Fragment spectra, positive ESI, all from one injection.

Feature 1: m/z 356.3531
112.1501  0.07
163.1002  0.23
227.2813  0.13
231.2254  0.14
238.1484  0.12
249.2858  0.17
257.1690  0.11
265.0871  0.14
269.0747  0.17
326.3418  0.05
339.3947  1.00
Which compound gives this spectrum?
Best ion formula, uncertain: C22H46NO2+. Much of the strong signal is not assigned to this ion. RT = 16.1 min

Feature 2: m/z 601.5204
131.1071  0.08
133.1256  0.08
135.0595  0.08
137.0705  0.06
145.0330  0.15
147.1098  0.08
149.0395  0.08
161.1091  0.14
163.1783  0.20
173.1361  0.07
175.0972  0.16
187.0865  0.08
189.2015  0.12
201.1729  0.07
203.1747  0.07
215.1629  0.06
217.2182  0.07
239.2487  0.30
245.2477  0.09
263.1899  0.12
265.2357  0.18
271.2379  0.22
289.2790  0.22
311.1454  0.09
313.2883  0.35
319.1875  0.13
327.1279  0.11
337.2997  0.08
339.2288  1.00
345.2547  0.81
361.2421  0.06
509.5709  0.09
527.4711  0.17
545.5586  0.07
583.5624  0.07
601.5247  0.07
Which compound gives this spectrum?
Best ion formula, uncertain: C39H69O4+. Much of the strong signal is not assigned to this ion. RT = 16.1 min

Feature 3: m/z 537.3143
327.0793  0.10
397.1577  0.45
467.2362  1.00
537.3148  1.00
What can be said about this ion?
Best ion formula, uncertain: C33H46O4P+. RT = 16.2 min.
Fragment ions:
  327.0793: C18H16O4P+
  397.1577: C23H26O4P+ (loss of C10H20)
  467.2362: C28H36O4P+ (loss of C5H10)
  537.3148: C33H46O4P+ precursor
Possible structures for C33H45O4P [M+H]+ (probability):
  tris[4-(2-methylbutan-2-yl)phenyl] phosphate, CCC(C)(C)c1ccc(OP(=O)(Oc2ccc(C(C)(C)CC)cc2)Oc2ccc(C(C)(C)CC)cc2)cc1 (36%)
  tris[2-(2-methylbutan-2-yl)phenyl] phosphate, CCC(C)(C)c1ccccc1OP(=O)(Oc1ccccc1C(C)(C)CC)Oc1ccccc1C(C)(C)CC (10%)
  tris(2-pentylphenyl) phosphate, CCCCCc1ccccc1OP(=O)(Oc1ccccc1CCCCC)Oc1ccccc1CCCCC (4%)
  tris(4-pentylphenyl) phosphate, CCCCCc1ccc(OP(=O)(Oc2ccc(CCCCC)cc2)Oc2ccc(CCCCC)cc2)cc1 (4%)
  other (46%)

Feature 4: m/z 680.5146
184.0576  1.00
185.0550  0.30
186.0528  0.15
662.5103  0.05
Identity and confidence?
Best ion formula, uncertain: C36H73NO8P+. The selected precursor is its M+2 isotope peak. RT = 16.2 min

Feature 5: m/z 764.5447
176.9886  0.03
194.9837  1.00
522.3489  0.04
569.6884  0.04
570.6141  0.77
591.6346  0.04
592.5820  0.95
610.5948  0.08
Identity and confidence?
Best ion formula, uncertain: C40H79NO10P+. This scan alone may not settle the call. RT = 16.2 min

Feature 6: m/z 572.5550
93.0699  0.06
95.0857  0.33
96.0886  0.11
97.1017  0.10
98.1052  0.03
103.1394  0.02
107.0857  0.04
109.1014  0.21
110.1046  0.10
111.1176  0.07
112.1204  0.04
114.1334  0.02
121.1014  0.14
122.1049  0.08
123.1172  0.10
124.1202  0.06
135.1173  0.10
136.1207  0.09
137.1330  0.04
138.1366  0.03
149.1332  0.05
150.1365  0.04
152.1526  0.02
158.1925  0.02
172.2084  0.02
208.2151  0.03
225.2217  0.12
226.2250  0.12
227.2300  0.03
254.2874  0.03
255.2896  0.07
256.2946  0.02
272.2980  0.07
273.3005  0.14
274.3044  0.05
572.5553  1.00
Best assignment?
By mass alone: 149.1332 C11H17+, 137.1330 C10H17+, 135.1173 C10H15+, 123.1172 C9H15+, 121.1014 C9H13+, 111.1176 C8H15+, 109.1014 C8H13+, 107.0857 C8H11+, 97.1017 C7H13+, 95.0857 C7H11+, 93.0699 C7H9+. RT = 16.3 min

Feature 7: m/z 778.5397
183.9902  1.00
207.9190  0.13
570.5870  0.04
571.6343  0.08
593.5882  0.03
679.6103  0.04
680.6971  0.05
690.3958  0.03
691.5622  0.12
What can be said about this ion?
Best ion formula, uncertain: C44H77NO8P+. RT = 16.3 min

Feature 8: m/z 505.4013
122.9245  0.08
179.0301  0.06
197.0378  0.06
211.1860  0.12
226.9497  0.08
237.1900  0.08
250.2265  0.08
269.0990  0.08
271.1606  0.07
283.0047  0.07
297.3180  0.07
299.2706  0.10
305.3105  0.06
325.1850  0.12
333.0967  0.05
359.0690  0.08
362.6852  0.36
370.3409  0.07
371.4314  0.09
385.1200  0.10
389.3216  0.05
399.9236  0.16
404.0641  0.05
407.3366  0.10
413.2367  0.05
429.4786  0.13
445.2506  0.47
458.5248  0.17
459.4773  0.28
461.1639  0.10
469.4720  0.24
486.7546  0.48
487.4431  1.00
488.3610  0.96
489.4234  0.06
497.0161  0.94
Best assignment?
Best ion formula, uncertain: C30H53N2O4+. This scan alone may not settle the call. Much of the strong signal is not assigned to this ion. RT = 16.4 min

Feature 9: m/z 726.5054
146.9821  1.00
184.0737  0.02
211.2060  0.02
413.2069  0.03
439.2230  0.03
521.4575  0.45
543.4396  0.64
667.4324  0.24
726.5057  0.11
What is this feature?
Ion C38H74NNaO8P+, likely [M+Na]+ of C38H74NO8P; structure open. Likely class: Glycerophospholipids. RT = 16.4 min.
Fragment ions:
  146.9821: C2H5NaO4P+
  521.4575: C33H61O4+
  543.4396: C33H60NaO4+ (loss of C5H14NO4P)
  667.4324: C35H65NaO8P+ (loss of C3H9N)
  726.5057: C38H74NNaO8P+ precursor

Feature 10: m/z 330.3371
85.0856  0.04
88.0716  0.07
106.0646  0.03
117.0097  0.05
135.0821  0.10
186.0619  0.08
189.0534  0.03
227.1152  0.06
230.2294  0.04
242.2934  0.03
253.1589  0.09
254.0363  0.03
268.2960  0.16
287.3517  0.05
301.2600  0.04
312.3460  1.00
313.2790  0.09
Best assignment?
Best ion formula, uncertain: C20H44NO2+. Much of the strong signal is not assigned to this ion. RT = 16.4 min

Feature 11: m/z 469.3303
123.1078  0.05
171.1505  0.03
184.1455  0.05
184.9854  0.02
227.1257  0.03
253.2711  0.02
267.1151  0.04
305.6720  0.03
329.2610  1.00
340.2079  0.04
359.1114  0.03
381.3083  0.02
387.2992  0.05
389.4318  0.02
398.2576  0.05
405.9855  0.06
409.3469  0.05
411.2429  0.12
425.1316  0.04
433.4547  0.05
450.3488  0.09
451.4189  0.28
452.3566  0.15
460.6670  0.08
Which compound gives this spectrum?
Best ion formula, uncertain: C28H46NaO4+. This scan alone may not settle the call. Much of the strong signal is not assigned to this ion. RT = 16.4 min

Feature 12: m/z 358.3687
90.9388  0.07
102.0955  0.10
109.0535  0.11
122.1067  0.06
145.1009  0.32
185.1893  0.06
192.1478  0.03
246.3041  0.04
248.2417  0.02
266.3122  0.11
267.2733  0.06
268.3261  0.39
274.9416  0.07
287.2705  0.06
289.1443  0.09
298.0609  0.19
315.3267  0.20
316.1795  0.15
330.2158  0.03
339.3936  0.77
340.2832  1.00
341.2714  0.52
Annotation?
Best ion formula, uncertain: C22H48NO2+. RT = 16.5 min

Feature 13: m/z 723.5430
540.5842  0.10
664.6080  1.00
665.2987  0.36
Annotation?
Composition C39H77N2NaO6P+; not identified further. This scan alone may not settle the call. Much of the strong signal is not assigned to this ion. RT = 16.5 min

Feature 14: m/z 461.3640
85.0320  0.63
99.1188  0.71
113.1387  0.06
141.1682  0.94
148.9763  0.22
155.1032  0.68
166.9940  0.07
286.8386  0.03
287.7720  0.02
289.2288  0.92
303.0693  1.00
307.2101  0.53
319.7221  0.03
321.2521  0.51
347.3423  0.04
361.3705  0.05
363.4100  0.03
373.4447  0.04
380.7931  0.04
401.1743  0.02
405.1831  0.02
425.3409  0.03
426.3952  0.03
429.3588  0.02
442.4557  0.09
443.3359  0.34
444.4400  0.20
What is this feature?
Best ion formula, uncertain: C29H49O4+. This scan alone may not settle the call. Much of the strong signal is not assigned to this ion. RT = 16.6 min

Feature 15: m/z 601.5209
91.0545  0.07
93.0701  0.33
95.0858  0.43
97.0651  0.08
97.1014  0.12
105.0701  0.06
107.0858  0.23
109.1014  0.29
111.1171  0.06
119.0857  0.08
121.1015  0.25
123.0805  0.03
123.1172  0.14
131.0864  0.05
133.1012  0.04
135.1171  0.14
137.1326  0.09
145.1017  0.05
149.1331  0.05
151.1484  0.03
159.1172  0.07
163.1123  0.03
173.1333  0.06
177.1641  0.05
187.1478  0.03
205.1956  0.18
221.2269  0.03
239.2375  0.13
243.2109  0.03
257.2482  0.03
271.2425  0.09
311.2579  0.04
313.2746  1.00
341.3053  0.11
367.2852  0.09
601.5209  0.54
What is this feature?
Best ion formula, uncertain: C39H69O4+. RT = 16.7 min.
Fragment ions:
  91.0545: C7H7+
  93.0701: C7H9+
  95.0858: C7H11+
  97.0651: C6H9O+
  97.1014: C7H13+
  105.0701: C8H9+
  107.0858: C8H11+
  109.1014: C8H13+
  111.1171: C8H15+
  119.0857: C9H11+
  121.1015: C9H13+
  123.1172: C9H15+
  131.0864: C10H11+
  135.1171: C10H15+
  137.1326: C10H17+
  145.1017: C11H13+
  149.1331: C11H17+
  159.1172: C12H15+
  173.1333: C13H17+
  177.1641: C13H21+
  205.1956: C15H25+
  239.2375: C16H31O+
  271.2425: C20H31+
  313.2746: C19H37O3+
  341.3053: C21H41O3+
  367.2852: C22H39O4+
  601.5209: C39H69O4+ precursor

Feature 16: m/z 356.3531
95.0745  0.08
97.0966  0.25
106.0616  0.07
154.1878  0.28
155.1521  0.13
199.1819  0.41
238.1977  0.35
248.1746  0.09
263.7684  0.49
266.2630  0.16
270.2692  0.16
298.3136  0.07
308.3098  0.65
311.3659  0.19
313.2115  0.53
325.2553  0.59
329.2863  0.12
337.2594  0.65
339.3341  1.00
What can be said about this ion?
Composition C22H46NO2+; not identified further. Much of the strong signal is not assigned to this ion. RT = 16.7 min

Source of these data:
Organism or sample type: Homo sapiens
MS platform: LTQ Orbitrap Velos
Treatment: viral protein ORF3a plasmid
Strain: HEK293T
Time: 48 h
Material: cells
Study: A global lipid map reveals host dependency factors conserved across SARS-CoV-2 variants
